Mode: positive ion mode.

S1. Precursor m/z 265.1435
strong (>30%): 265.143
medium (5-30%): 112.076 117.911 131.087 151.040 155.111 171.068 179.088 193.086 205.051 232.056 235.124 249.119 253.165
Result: Ion formula C15H21O4+; adduct and structure open. A better scan would help confirm this. Much of the strong signal is not assigned to this ion. It comes off at 2.4 min.

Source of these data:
Sample origin: Homo sapiens
Mass spectrometer: maXis
Study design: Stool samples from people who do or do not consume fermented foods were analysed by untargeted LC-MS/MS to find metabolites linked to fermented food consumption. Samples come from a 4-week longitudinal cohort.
Material: feces
Project: Danone fermentation study
